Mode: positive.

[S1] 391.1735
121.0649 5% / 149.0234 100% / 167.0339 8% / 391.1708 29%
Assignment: Likely formula C21H26O7 ([M+H]+, ion C21H27O7+). tR 388 s.
Annotated peaks: 121.0649: C8H9O+; 149.0234: C8H5O3+; 167.0339: C8H7O4+

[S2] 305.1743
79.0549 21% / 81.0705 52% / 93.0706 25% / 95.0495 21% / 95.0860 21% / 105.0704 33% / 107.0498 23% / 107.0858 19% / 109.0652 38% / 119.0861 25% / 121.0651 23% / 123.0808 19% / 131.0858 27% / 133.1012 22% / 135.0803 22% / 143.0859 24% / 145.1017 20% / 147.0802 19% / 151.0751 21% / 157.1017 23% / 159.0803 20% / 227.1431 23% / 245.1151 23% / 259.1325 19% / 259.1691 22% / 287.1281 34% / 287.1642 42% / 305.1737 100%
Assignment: Composition C18H25O4+; not identified further. A better scan would help confirm this. tR 397 s.
Annotated peaks: 79.0549: C6H7+; 81.0705: C6H9+; 93.0706: C7H9+; 95.0495: C6H7O+; 95.0860: C7H11+; 105.0704: C8H9+; 107.0498: C7H7O+ (C11H18O3 lost); 107.0858: C8H11+ (C10H14O4 lost); 109.0652: C7H9O+ (C11H16O3 lost); 119.0861: C9H11+ (C9H14O4 lost); 121.0651: C8H9O+ (C10H16O3 lost); 123.0808: C8H11O+ (C10H14O3 lost); 131.0858: C10H11+ (C8H14O4 lost); 133.1012: C10H13+ (C8H12O4 lost); 135.0803: C9H11O+ (C9H14O3 lost); 143.0859: C11H11+ (C7H14O4 lost); 145.1017: C11H13+ (C7H12O4 lost); 147.0802: C10H11O+ (C8H14O3 lost); 151.0751: C9H11O2+ (C9H14O2 lost); 157.1017: C12H13+ (C6H12O4 lost); 159.0803: C11H11O+ (C7H14O3 lost); 227.1431: C16H19O+ (C2H6O3 lost); 259.1325: C16H19O3+ (C2H6O lost); 259.1691: C17H23O2+ (CH2O2 lost); 287.1642: C18H23O3+ (H2O lost); 305.1737: precursor

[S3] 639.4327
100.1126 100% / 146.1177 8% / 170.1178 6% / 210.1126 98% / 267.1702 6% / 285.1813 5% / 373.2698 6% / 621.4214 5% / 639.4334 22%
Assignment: Likely formula C33H58N4O8 ([M+H]+, ion C33H59N4O8+). tR 403 s.
Annotated peaks: 100.1126: C6H14N+; 146.1177: C7H16NO2+; 170.1178: C9H16NO2+; 210.1126: C11H16NO3+; 267.1702: C14H23N2O3+; 285.1813: C14H25N2O4+; 373.2698: C19H37N2O5+; 621.4214: C33H57N4O7+ (H2O lost); 639.4334: precursor
Candidates for C33H58N4O8 [M+H]+, with the chance of each: Sporidesmolide-I, CC(C)CC1N=C(O)C(C(C)C)N=C(O)C(C(C)C)OC(=O)C(CC(C)C)N(C)C(=O)C(C(C)C)N=C(O)C(C(C)C)OC1=O (0.09); CC(C)CC1NC(=O)C(C(C)C)NC(=O)CC(C)COC(=O)C(CC(C)C)N(C)C(=O)C(C(C)C)NC(=O)C(C(C)C)OC1=O (0.07); something else (0.84)

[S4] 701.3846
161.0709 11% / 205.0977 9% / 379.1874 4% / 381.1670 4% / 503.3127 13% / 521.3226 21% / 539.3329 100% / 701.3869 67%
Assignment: Mass differences fit C6H10O5 to 539.3329, C6H12O6 to 521.3226. Tentative formulas, best first: C34H57N2O13+ (score 0.26, explains 95%). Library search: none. tR 404 s.

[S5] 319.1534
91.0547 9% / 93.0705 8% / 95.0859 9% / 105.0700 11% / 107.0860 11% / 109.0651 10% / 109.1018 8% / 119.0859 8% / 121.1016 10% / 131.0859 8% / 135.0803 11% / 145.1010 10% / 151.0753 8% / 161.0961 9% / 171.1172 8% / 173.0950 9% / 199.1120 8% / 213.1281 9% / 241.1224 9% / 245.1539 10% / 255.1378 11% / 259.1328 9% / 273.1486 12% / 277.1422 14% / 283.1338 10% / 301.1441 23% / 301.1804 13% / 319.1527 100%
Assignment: Likely formula C18H22O5 ([M+H]+, ion C18H23O5+). tR 405 s.
Annotated peaks: 91.0547: C7H7+; 93.0705: C7H9+; 95.0859: C7H11+; 105.0700: C8H9+; 107.0860: C8H11+; 109.0651: C7H9O+; 109.1018: C8H13+; 119.0859: C9H11+; 121.1016: C9H13+ (C9H10O5 lost); 131.0859: C10H11+ (C8H12O5 lost); 135.0803: C9H11O+ (C9H12O4 lost); 145.1010: C11H13+ (C7H10O5 lost); 151.0753: C9H11O2+ (C9H12O3 lost); 161.0961: C11H13O+ (C7H10O4 lost); 171.1172: C13H15+ (C5H8O5 lost); 199.1120: C14H15O+ (C4H8O4 lost); 213.1281: C15H17O+ (C3H6O4 lost); 241.1224: C16H17O2+ (C2H6O3 lost); 245.1539: C16H21O2+ (C2H2O3 lost); 255.1378: C17H19O2+ (CH2O2 + H2O lost); 259.1328: C16H19O3+ (C2H4O2 lost); 273.1486: C17H21O3+ (CH2O2 lost); 283.1338: C18H19O3+ (2 H2O lost); 301.1441: C18H21O4+ (H2O lost); 319.1527: precursor
Candidates for C18H22O5 [M+H]+, with the chance of each: Laurycolactone A, CC1=CC(=O)C2(C)C1CC(=O)C1(C)C3C(=O)OC(C3C)C(O)C21 (0.13); 3-hydroxy-5,17-dioxo-4,5-secoestra-2,10-diene-3-oic acid, CC12CCC3C(=CC=C(O)C(=O)O)C(=O)CCC3C1CCC2=O (0.12); CC12OC34CC5CC3C3OC(=O)CC6CCCC(O1)(C4C5)C63O2 (0.03); something else (0.72)

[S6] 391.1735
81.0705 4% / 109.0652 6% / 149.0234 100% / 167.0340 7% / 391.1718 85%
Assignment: Likely formula C19H28O7 ([M+Na]+, ion C19H28NaO7+). A better scan would help confirm this. tR 409 s.
Annotated peaks: 81.0705: C6H9+; 109.0652: C7H9O+; 149.0234: C8H5O3+; 167.0340: C8H7O4+; 391.1718: precursor

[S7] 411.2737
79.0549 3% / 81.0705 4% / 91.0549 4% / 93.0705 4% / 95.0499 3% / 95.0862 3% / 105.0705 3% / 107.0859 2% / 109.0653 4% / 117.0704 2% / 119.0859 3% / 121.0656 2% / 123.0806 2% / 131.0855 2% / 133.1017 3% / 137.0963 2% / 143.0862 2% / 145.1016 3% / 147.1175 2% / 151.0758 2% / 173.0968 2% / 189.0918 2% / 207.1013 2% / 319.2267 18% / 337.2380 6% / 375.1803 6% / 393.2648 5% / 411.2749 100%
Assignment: A weak lead: MG 20:4;O2, C23H38O6, [M+H]+. tR 420 s.
Annotated peaks: 79.0549: C6H7+; 81.0705: C6H9+; 91.0549: C7H7+; 93.0705: C7H9+; 95.0499: C6H7O+; 95.0862: C7H11+; 105.0705: C8H9+; 107.0859: C8H11+; 109.0653: C7H9O+; 117.0704: C9H9+; 119.0859: C9H11+; 121.0656: C8H9O+; 123.0806: C8H11O+; 131.0855: C10H11+; 133.1017: C10H13+; 137.0963: C9H13O+; 143.0862: C11H11+; 145.1016: C11H13+; 147.1175: C11H15+; 151.0758: C9H11O2+; 173.0968: C12H13O+; 189.0918: C12H13O2+; 207.1013: C12H15O3+; 319.2267: C20H31O3+ (C3H8O3 lost); 337.2380: C20H33O4+ (C3H6O2 lost); 393.2648: C23H37O5+ (H2O lost); 411.2749: precursor

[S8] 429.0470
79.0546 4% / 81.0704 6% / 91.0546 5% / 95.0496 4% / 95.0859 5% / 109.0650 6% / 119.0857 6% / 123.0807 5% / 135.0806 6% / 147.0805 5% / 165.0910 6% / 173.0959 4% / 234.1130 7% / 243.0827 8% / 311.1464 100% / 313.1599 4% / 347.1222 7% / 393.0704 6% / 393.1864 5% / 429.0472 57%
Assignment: Fragments with one fitting formula: 135.0806 C9H11O+, 123.0807 C8H11O+, 119.0857 C9H11+, 109.0650 C7H9O+, 91.0546 C7H7+, 81.0704 C6H9+. No confident formula. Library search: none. tR 430 s.

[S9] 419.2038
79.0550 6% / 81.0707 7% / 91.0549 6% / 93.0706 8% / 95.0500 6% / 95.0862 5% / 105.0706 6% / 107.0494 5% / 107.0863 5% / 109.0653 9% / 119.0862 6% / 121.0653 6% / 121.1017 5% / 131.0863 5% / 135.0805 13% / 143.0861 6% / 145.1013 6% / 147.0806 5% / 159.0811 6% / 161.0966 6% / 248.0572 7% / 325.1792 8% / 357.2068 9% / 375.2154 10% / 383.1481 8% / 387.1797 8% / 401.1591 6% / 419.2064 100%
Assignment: Likely formula C21H32O7 ([M+Na]+, ion C21H32NaO7+). This ion alone may not settle the call. tR 430 s.
Annotated peaks: 79.0550: C6H7+; 81.0707: C6H9+; 91.0549: C7H7+; 93.0706: C7H9+; 95.0500: C6H7O+; 95.0862: C7H11+; 105.0706: C8H9+; 107.0494: C7H7O+; 107.0863: C8H11+; 109.0653: C7H9O+; 119.0862: C9H11+; 121.0653: C8H9O+; 121.1017: C9H13+; 131.0863: C10H11+; 135.0805: C9H11O+; 143.0861: C11H11+; 145.1013: C11H13+; 147.0806: C10H11O+; 159.0811: C11H11O+; 161.0966: C11H13O+; 325.1792: C21H25O3+ (H7NaO4 lost); 375.2154: C20H32NaO5+ (CO2 lost); 419.2064: precursor

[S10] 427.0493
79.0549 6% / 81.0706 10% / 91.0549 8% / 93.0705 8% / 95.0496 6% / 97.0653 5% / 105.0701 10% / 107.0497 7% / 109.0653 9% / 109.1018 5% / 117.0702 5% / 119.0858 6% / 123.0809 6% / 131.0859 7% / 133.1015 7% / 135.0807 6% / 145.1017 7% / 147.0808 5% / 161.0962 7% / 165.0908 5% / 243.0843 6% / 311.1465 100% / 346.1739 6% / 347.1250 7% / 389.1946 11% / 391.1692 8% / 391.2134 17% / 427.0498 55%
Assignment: Fragments with one fitting formula: 145.1017 C11H13+, 135.0807 C9H11O+, 133.1015 C10H13+, 131.0859 C10H11+, 123.0809 C8H11O+, 119.0858 C9H11+, 117.0702 C9H9+, 109.1018 C8H13+, 109.0653 C7H9O+, 107.0497 C7H7O+, 105.0701 C8H9+, 97.0653 C6H9O+, 95.0496 C6H7O+, 93.0705 C7H9+, 91.0549 C7H7+. No confident formula. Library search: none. tR 431 s.

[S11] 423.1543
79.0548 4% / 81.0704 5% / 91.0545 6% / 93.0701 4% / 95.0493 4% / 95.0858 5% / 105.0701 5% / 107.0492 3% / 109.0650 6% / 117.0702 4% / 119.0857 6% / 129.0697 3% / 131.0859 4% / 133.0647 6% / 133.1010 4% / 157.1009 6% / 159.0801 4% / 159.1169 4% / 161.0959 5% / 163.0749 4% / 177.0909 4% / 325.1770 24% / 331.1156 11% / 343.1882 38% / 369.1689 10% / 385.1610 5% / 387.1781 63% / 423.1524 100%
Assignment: Mass differences fit HCl to 387.1781, HPO3 to 343.1882, H3PO4 to 325.1770. Fragments with one fitting formula: 161.0959 C11H13O+, 159.1169 C12H15+, 157.1009 C12H13+, 133.1010 C10H13+, 131.0859 C10H11+, 129.0697 C10H9+, 119.0857 C9H11+, 117.0702 C9H9+, 109.0650 C7H9O+, 107.0492 C7H7O+, 105.0701 C8H9+, 95.0858 C7H11+, 95.0493 C6H7O+, 93.0701 C7H9+, 91.0545 C7H7+, 81.0704 C6H9+, 79.0548 C6H7+. Tentative formulas, best first: C20H29ClNaO6+ (score 0.09, explains 93%). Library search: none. tR 437 s.

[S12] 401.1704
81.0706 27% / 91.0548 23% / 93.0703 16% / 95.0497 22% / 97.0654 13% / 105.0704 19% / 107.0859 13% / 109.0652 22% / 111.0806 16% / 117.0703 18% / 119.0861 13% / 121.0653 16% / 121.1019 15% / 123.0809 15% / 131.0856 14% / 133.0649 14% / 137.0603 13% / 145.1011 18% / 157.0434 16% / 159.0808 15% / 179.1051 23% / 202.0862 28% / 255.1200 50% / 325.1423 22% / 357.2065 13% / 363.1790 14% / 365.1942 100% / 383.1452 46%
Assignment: Mass differences fit HCl to 365.1942. Fragments with one fitting formula: 145.1011 C11H13+, 137.0603 C8H9O2+, 131.0856 C10H11+, 123.0809 C8H11O+, 121.0653 C8H9O+, 119.0861 C9H11+, 117.0703 C9H9+, 111.0806 C7H11O+, 109.0652 C7H9O+, 107.0859 C8H11+, 105.0704 C8H9+, 97.0654 C6H9O+, 95.0497 C6H7O+, 93.0703 C7H9+, 91.0548 C7H7+. Possible markers: 91.0548 (benzyl or tropylium). No confident formula. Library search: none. tR 442 s.

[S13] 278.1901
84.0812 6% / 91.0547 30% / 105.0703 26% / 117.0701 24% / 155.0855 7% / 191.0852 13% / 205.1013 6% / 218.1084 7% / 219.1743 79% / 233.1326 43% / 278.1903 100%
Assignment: Tentative composition C20H24N+. tR 447 s.
Annotated peaks: 84.0812: C5H10N+ (C15H14 lost); 91.0547: C7H7+ (C13H17N lost); 105.0703: C8H9+ (C12H15N lost); 117.0701: C9H9+ (C11H15N lost); 155.0855: C12H11+ (C8H13N lost); 191.0852: C15H11+ (C5H13N lost); 205.1013: C16H13+ (C4H11N lost); 233.1326: C18H17+ (C2H7N lost); 278.1903: precursor

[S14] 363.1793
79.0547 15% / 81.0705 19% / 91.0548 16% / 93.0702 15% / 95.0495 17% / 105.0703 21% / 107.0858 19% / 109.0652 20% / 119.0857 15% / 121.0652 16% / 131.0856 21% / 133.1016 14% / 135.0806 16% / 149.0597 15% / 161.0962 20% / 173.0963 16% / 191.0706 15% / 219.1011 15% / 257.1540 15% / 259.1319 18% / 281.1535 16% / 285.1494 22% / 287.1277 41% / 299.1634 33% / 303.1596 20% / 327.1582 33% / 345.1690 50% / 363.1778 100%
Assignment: Mass differences fit H2O to 345.1690, 2 H2O to 327.1582, C2H4O2 to 303.1596, CH2O2 + H2O to 299.1634. Fragments with one fitting formula: 135.0806 C9H11O+, 133.1016 C10H13+, 131.0856 C10H11+, 121.0652 C8H9O+, 119.0857 C9H11+, 109.0652 C7H9O+, 107.0858 C8H11+, 105.0703 C8H9+, 95.0495 C6H7O+, 93.0702 C7H9+, 91.0548 C7H7+, 81.0705 C6H9+, 79.0547 C6H7+. Possible markers: 91.0548 (benzyl or tropylium). No confident formula. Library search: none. tR 452 s.

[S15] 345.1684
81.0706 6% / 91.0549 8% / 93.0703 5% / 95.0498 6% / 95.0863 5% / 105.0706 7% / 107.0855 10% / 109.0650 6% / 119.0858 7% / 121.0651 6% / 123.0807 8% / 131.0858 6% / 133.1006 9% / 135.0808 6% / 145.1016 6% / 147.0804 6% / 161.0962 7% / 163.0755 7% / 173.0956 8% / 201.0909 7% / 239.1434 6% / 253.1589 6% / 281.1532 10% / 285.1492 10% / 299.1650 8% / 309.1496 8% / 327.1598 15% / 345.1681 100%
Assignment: Tentative composition C20H25O5+. tR 453 s.
Annotated peaks: 81.0706: C6H9+; 91.0549: C7H7+; 93.0703: C7H9+; 95.0498: C6H7O+; 95.0863: C7H11+; 105.0706: C8H9+; 107.0855: C8H11+; 109.0650: C7H9O+; 119.0858: C9H11+; 121.0651: C8H9O+; 123.0807: C8H11O+; 131.0858: C10H11+; 133.1006: C10H13+; 135.0808: C9H11O+; 145.1016: C11H13+; 147.0804: C10H11O+ (C10H14O4 lost); 161.0962: C11H13O+ (C9H12O4 lost); 163.0755: C10H11O2+ (C10H14O3 lost); 173.0956: C12H13O+ (C8H12O4 lost); 201.0909: C13H13O2+ (C7H12O3 lost); 239.1434: C17H19O+ (C3H6O4 lost); 253.1589: C18H21O+ (C2H4O4 lost); 281.1532: C19H21O2+ (CH2O2 + H2O lost); 285.1492: C18H21O3+ (C2H4O2 lost); 299.1650: C19H23O3+ (CH2O2 lost); 309.1496: C20H21O3+ (2 H2O lost); 327.1598: C20H23O4+ (H2O lost); 345.1681: precursor

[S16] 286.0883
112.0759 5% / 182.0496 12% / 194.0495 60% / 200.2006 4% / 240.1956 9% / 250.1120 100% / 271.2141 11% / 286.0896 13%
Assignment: Likely formula C11H16ClN5S ([M+H]+, ion C11H17ClN5S+). tR 454 s.
Annotated peaks: 182.0496: C6H8N5S+ (C5H9Cl lost); 194.0495: C7H8N5S+ (C4H9Cl lost); 250.1120: C11H16N5S+ (HCl lost); 286.0896: precursor

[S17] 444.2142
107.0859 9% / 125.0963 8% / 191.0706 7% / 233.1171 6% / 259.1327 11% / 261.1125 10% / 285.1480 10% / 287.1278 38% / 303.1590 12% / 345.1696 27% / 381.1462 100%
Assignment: Tentative formulas, best first: C21H35NO7P+ (score 0.59, explains 100%). If right, neutral C21H34NO7P, [M+H]+. Under C21H35NO7P+: peaks explained: 381.1462 C19H26O6P+, 303.1590 C18H23O4+, 285.1480 C18H21O3+, 261.1125 C15H17O4+, 259.1327 C16H19O3+, 233.1171 C14H17O3+, 191.0706 C11H11O3+, 125.0963 C8H13O+, 107.0859 C8H11+. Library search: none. tR 456 s.

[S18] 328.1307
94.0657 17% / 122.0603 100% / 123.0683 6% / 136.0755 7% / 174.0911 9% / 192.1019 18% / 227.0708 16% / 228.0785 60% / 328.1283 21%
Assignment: Fragments with one fitting formula: 136.0755 C8H10NO+, 122.0603 C7H8NO+, 94.0657 C6H8N+. Tentative formulas, best first: C16H23ClNO4+ (score 0.14, explains 91%). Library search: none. tR 460 s.

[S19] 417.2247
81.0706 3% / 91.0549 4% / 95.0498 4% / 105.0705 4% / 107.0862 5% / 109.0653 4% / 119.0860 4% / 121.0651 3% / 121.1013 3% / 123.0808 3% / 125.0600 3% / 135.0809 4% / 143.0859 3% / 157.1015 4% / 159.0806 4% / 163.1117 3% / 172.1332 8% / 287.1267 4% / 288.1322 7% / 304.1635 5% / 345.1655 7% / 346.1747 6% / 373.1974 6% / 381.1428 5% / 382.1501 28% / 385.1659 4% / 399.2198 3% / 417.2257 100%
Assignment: Likely formula C22H34O6 ([M+Na]+, ion C22H34NaO6+). tR 465 s.
Annotated peaks: 81.0706: C6H9+; 91.0549: C7H7+; 95.0498: C6H7O+; 105.0705: C8H9+; 107.0862: C8H11+; 109.0653: C7H9O+; 119.0860: C9H11+; 121.0651: C8H9O+; 121.1013: C9H13+; 123.0808: C8H11O+; 125.0600: C7H9O2+; 135.0809: C9H11O+; 143.0859: C11H11+; 157.1015: C12H13+; 159.0806: C11H11O+; 163.1117: C11H15O+; 287.1267: C15H20NaO4+ (C7H14O2 lost); 346.1747: C18H27NaO5+•; 417.2257: precursor

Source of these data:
Source given for the study: environmental samples
Mass spectrometer: Q Exactive
Preparation in this study: Seawater organic matter extracted (PPL solid phase extraction); LC-MS/MS on Q Exactive, positive mode, DDA versus IODA acquisition.
Method: IODA acquisition, positive mode
Material: seawater dissolved organic matter
Title: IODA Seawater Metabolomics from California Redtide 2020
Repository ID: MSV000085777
